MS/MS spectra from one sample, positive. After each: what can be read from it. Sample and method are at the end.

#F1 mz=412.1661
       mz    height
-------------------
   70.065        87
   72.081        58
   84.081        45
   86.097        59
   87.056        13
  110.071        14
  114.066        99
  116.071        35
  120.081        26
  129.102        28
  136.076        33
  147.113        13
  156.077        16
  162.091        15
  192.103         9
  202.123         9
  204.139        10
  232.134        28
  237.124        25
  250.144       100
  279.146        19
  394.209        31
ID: Small ions: 156.077 C6H10N3O2+, 147.113 C6H15N2O2+, 136.076 C8H10NO+, 129.102 C6H13N2O+, 120.081 C8H10N+, 116.071 C5H10NO2+, 114.066 C4H8N3O+, 110.071 C5H8N3+, 87.056 C3H7N2O+, 86.097 C5H12N+, 84.081 C5H10N+, 72.081 C4H10N+, 70.065 C4H8N+. Often a marker: 136.076 (tyrosine immonium), 120.081 (phenylalanine immonium), 86.097 (leucine or isoleucine immonium); isomers are possible. Tentative formulas, best first: C25H22N3O3+ 0.28. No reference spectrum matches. The spectrum may be mixed. RT = 8.0 min Collision energy 30.

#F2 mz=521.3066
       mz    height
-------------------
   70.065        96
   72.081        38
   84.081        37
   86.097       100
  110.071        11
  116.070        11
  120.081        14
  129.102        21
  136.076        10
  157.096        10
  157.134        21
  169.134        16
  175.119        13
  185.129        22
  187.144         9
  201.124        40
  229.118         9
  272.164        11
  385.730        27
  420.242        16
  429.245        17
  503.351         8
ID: Small ions: 169.134 C9H17N2O+, 157.134 C8H17N2O+, 136.076 C8H10NO+, 129.102 C6H13N2O+, 120.081 C8H10N+, 116.070 C5H10NO2+, 110.071 C5H8N3+, 86.097 C5H12N+, 84.081 C5H10N+, 72.081 C4H10N+, 70.065 C4H8N+. Often a marker: 86.097 (leucine or isoleucine immonium), 84.081 (lysine or pipecolate immonium), 70.065 (proline immonium); isomers are possible. No formula scored well. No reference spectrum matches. The spectrum may be mixed. RT = 7.9 min Collision energy 30.

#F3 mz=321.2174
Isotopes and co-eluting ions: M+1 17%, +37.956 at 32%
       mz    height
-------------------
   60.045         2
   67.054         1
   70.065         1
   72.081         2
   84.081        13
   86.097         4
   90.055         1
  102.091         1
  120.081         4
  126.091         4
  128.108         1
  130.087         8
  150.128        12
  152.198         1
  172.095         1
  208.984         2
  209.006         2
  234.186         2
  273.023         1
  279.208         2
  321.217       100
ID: Losses from the precursor: C2H2O to 279.208. Tentative formulas, best first: C18H29N2O3+ 0.74. If right, neutral C18H28N2O3, [M+H]+. If C18H29N2O3+: main product ions: 234.186 C15H24NO+, 150.128 C10H16N+, 130.087 C6H12NO2+, 128.108 C7H14NO+, 126.091 C7H12NO+, 120.081 C8H10N+, 102.091 C5H12NO+, 90.055 C3H8NO2+, 86.097 C5H12N+, 84.081 C5H10N+, 72.081 C4H10N+, 70.065 C4H8N+, 67.054 C5H7+, 60.045 C2H6NO+. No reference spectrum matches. RT = 8.0 min Collision energy 30.

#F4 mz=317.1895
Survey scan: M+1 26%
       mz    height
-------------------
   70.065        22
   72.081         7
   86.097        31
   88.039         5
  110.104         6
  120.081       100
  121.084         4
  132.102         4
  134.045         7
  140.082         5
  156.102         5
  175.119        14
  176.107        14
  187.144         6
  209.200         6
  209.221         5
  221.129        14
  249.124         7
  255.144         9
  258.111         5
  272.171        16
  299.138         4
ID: Small ions: 156.102 C8H14NO2+, 86.097 C5H12N+, 72.081 C4H10N+, 70.065 C4H8N+. Often a marker: 86.097 (leucine or isoleucine immonium), 70.065 (proline immonium); isomers are possible. Tentative formulas, best first: C15H29N2O3S+ 0.31. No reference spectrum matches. RT = 8.0 min Collision energy 30.

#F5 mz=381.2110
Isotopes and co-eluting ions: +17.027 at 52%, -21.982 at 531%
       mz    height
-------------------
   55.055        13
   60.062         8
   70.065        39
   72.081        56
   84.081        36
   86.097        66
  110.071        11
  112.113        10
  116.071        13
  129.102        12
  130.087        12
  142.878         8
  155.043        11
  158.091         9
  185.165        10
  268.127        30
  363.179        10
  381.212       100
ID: Likely formula C16H30N4O5 ([M+Na]+, ion C16H30N4NaO5+). Confidence 0.86. RT = 8.0 min Collision energy 30.
Peak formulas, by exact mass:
- 381.212 C16H30N4NaO5+ (precursor)
- 268.127 C10H19N3NaO4+
- 185.165 C10H21N2O+
- 158.091 C4H13N3NaO2+
- 155.043 C4H8N2NaO3+
- 130.087 C6H12NO2+
- 129.102 C6H13N2O+
- 116.071 C5H10NO2+
- 112.113 C7H14N+
- 110.071 C5H8N3+
- 86.097 C5H12N+
- 84.081 C5H10N+
- 72.081 C4H10N+
- 70.065 C4H8N+
- 55.055 C4H7+

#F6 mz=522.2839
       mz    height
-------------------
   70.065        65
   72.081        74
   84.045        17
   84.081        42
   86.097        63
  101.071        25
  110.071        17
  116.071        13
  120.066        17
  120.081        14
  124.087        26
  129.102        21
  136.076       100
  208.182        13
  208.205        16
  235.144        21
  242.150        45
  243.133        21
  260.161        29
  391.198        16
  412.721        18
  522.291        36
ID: Small ions: 136.076 C8H10NO+, 124.087 C6H10N3+, 120.081 C8H10N+, 120.066 C4H10NO3+, 116.071 C5H10NO2+, 110.071 C5H8N3+, 101.071 C4H9N2O+, 86.097 C5H12N+, 84.081 C5H10N+, 84.045 C4H6NO+, 72.081 C4H10N+, 70.065 C4H8N+. Often a marker: 136.076 (tyrosine immonium), 110.071 (histidine immonium), 86.097 (leucine or isoleucine immonium); isomers are possible. No formula scored well. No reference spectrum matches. The spectrum may be mixed. RT = 8.0 min Collision energy 30.

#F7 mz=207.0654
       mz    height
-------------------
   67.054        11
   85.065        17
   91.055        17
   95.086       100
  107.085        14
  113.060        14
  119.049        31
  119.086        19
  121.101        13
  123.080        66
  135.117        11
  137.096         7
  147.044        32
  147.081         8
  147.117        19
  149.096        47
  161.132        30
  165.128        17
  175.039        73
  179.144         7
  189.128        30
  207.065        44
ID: The ion is C11H11O4+. The spectrum may be mixed. RT = 8.0 min Collision energy 30.

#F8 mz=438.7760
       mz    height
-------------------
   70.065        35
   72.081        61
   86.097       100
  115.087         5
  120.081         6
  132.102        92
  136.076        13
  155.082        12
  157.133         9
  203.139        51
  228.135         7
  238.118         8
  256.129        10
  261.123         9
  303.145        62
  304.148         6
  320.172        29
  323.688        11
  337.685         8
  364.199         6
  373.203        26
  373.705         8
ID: Small ions: 157.133 C8H17N2O+, 155.082 C7H11N2O2+, 136.076 C8H10NO+, 132.102 C6H14NO2+, 120.081 C8H10N+, 115.087 C5H11N2O+, 86.097 C5H12N+, 72.081 C4H10N+, 70.065 C4H8N+. Often a marker: 86.097 (leucine or isoleucine immonium), 70.065 (proline immonium); isomers are possible. No formula scored well. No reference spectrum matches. The spectrum may be mixed. RT = 8.0 min Collision energy 30.

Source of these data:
Acquired on: Thermo Q Exactive Orbitrap
Run type: pooled QC
Run details: material: Feces; chromatography: Reversed phase; Thermo Hypersil GOLD aQ (100 x 2.1mm,1.9um)
Study: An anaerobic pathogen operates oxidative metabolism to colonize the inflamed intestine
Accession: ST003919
